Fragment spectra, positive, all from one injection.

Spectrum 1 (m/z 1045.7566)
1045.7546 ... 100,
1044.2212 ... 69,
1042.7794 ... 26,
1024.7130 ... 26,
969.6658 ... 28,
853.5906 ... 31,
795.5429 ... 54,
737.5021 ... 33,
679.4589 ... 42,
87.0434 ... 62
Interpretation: Fragments with one fitting formula: 87.0434 C4H7O2+. Retention 631 s.

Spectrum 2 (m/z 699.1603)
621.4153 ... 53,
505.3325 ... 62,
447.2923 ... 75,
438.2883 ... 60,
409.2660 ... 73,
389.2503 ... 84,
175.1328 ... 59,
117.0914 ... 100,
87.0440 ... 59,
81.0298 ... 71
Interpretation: Fragments with one fitting formula: 87.0440 C4H7O2+. Retention 632 s.

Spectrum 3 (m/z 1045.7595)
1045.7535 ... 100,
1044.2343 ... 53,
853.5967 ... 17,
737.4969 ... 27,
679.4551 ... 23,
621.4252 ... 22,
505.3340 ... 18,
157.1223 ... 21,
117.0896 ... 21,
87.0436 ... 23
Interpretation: Fragments with one fitting formula: 157.1223 C9H17O2+, 87.0436 C4H7O2+. Retention 633 s.

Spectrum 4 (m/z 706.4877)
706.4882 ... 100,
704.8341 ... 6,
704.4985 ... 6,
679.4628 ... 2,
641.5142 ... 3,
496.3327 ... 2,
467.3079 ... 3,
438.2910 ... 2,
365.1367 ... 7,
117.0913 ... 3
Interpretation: Fragments with one fitting formula: 117.0913 C6H13O2+. Retention 634 s.

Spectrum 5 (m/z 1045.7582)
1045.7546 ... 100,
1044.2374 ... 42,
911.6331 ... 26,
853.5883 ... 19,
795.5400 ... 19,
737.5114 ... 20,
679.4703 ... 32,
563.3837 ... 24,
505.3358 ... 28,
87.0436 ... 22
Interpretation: Fragments with one fitting formula: 87.0436 C4H7O2+. Retention 634 s.

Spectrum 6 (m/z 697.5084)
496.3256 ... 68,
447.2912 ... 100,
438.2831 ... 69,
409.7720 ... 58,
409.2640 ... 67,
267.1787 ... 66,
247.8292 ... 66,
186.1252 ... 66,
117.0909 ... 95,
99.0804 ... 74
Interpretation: Fragments with one fitting formula: 117.0909 C6H13O2+, 99.0804 C6H11O+. Retention 637 s.

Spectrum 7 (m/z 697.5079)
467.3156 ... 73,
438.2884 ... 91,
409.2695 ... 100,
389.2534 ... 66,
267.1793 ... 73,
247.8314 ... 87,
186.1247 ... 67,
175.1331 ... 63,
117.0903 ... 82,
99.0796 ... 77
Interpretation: Fragments with one fitting formula: 117.0903 C6H13O2+. Retention 639 s.

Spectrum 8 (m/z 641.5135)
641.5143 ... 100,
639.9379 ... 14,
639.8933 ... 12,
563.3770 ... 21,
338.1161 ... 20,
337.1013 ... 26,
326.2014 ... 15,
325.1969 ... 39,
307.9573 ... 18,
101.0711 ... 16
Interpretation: Tentative composition C41H69O5+. This scan alone may not settle the call. Retention 641 s.

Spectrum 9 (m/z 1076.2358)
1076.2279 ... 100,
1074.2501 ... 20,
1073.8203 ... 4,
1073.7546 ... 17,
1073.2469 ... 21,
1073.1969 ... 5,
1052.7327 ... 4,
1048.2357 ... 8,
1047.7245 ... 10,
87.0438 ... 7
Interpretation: Neutral losses: CO to 1048.2357. Fragments with one fitting formula: 87.0438 C4H7O2+. Retention 643 s.

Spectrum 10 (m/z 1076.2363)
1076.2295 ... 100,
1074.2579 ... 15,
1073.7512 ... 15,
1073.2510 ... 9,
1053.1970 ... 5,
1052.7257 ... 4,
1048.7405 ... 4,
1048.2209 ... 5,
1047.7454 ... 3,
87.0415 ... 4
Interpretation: No annotation. Retention 646 s.

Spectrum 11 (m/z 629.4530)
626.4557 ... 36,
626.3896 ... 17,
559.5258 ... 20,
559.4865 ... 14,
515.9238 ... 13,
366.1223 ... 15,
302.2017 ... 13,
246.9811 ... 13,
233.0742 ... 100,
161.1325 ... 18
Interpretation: Fragments with one fitting formula: 161.1325 C12H17+. Retention 647 s.

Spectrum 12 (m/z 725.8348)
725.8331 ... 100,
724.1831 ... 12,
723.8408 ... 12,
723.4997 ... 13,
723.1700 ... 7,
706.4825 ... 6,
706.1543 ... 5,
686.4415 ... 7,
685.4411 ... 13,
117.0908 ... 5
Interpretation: Fragments with one fitting formula: 117.0908 C6H13O2+. Retention 647 s.

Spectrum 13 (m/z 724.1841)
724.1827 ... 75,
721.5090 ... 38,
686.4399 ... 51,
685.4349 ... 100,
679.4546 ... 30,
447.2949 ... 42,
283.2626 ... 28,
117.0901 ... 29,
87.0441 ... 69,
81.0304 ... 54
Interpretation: Fragments with one fitting formula: 87.0441 C4H7O2+. Retention 647 s.

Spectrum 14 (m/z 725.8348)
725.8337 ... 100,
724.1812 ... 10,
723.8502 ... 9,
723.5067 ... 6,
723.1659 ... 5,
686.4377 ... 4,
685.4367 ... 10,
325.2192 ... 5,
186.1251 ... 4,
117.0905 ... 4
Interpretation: Fragments with one fitting formula: 117.0905 C6H13O2+. Retention 648 s.

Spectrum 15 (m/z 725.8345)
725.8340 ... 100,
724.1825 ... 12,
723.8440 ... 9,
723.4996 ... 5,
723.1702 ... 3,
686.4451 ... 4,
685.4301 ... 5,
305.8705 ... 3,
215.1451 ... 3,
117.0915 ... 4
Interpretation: Unknown. Retention 649 s.

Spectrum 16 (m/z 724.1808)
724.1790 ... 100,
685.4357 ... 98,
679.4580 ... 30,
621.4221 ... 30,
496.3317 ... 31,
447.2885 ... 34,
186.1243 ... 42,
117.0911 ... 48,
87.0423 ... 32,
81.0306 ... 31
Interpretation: Fragments with one fitting formula: 117.0911 C6H13O2+. Retention 649 s.

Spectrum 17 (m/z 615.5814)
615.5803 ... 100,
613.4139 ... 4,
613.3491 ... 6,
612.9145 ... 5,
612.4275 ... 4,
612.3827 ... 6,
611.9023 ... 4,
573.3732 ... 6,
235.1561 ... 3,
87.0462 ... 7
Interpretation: Tentative composition C38H76N2NaO2+. Another ion of the same compound would help confirm this. Retention 650 s.

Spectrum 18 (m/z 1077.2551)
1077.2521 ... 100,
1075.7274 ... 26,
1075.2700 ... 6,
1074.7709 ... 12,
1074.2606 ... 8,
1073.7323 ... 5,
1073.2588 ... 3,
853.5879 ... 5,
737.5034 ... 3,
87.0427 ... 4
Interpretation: Unassigned. Retention 650 s.

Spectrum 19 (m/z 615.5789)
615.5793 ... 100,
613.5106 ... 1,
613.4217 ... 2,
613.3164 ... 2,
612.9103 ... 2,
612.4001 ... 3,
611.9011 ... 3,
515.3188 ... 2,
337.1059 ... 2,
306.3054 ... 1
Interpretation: Tentative composition C38H76N2NaO2+. Another ion of the same compound would help confirm this. Retention 651 s.

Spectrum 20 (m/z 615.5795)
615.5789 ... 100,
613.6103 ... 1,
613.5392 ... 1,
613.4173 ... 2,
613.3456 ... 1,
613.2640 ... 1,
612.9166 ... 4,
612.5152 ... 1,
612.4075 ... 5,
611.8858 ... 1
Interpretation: Tentative composition C38H76N2NaO2+. Another ion of the same compound would help confirm this. Retention 652 s.

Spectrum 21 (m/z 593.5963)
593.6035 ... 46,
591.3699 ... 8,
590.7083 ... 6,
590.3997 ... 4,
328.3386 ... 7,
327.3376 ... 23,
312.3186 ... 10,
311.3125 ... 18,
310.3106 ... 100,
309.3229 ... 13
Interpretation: Tentatively CCCCCCCCCCCCCCCCCC(=O)NCCNC(=O)CCCCCCCCCCCCCCCCC or a related isomer (C38H76N2O2, [M+H]+). This scan alone may not settle the call. Estimated probability 0.66. Retention 653 s.
Chance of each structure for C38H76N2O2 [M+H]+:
  CCCCCCCCCCCCCCCCCC(=O)NCCNC(=O)CCCCCCCCCCCCCCCCC 0.66
  CC(C)CCCCCCCCCCCCCCC(=O)NCCNC(=O)CCCCCCCCCCCCCCC(C)C 0.06
  none of these 0.28
Fragment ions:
  310.3106: C20H40NO+

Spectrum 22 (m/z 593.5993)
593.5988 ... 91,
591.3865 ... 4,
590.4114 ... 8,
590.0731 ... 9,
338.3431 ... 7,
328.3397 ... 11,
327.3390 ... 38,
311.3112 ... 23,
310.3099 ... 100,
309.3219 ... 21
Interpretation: Tentatively CCCCCCCCCCCCCCCCCC(=O)NCCNC(=O)CCCCCCCCCCCCCCCCC or a related isomer (C38H76N2O2, [M+H]+). This scan alone may not settle the call. Estimated probability 0.65. Retention 654 s.
Chance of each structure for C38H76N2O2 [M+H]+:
  CCCCCCCCCCCCCCCCCC(=O)NCCNC(=O)CCCCCCCCCCCCCCCCC 0.65
  CC(C)CCCCCCCCCCCCCCC(=O)NCCNC(=O)CCCCCCCCCCCCCCC(C)C 0.03
  none of these 0.32
Fragment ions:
  310.3099: C20H40NO+
  593.5988: precursor

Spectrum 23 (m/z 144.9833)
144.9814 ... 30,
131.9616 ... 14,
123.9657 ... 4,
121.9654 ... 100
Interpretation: Tentative composition C5H2N2NaS+. This scan alone may not settle the call. Some main peaks are unassigned, so the spectrum may be mixed. Retention 659 s.

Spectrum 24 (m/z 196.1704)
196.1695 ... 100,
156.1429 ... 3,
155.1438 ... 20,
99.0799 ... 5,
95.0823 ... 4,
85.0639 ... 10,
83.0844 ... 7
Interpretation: Tentative composition C12H22NO+. This scan alone may not settle the call. Retention 659 s.

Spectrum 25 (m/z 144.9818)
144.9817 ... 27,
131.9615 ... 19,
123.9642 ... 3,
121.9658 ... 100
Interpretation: Likely inorganic or metal-containing ion. Estimated probability 0.80. Retention 661 s.

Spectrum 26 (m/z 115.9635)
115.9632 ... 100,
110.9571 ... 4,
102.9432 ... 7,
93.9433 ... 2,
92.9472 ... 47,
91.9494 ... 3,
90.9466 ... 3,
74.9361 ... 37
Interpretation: Likely inorganic or metal-containing ion. Estimated probability 0.80. Retention 665 s.

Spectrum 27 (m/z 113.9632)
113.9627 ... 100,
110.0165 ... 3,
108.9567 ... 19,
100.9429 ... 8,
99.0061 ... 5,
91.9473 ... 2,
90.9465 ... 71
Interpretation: Likely inorganic or metal-containing ion. Estimated probability 0.80. Retention 666 s.

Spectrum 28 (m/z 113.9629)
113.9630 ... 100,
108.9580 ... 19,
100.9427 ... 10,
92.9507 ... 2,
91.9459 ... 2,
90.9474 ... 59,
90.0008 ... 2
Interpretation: Likely inorganic or metal-containing ion. Estimated probability 0.80. Retention 667 s.

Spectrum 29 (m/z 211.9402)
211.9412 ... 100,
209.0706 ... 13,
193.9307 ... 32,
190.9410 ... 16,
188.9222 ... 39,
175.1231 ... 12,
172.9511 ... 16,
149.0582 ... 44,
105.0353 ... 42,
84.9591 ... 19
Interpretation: Likely inorganic or metal-containing ion. Estimated probability 0.65. Retention 667 s.

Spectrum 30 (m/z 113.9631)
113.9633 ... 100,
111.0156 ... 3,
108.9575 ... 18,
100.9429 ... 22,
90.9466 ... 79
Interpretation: Likely inorganic or metal-containing ion. Estimated probability 0.80. Retention 667 s.

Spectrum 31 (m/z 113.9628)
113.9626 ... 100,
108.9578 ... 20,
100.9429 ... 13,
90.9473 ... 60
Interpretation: Likely inorganic or metal-containing ion. Estimated probability 0.80. Retention 669 s.

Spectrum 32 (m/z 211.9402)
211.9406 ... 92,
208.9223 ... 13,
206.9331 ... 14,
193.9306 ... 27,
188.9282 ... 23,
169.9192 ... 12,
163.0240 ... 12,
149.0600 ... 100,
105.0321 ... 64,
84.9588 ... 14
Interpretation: Likely inorganic or metal-containing ion. This scan alone may not settle the call. Estimated probability 0.78. Retention 669 s.

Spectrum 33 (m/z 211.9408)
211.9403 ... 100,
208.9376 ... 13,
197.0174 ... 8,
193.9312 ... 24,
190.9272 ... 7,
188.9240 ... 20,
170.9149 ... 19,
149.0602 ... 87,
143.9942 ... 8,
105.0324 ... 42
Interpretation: Tentative composition C3H3NO6PS+. This scan alone may not settle the call. Some main peaks are unassigned, so the spectrum may be mixed. Retention 670 s.

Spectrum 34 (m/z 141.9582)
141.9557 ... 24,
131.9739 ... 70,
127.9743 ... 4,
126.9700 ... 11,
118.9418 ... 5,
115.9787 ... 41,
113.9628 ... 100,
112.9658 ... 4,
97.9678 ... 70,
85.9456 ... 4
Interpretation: Likely inorganic or metal-containing ion. Estimated probability 0.80. Retention 671 s.

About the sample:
Organism: Homo sapiens
MS platform: maXis
Sample metadata: material: feces
Study: Danone fermentation study
Accession: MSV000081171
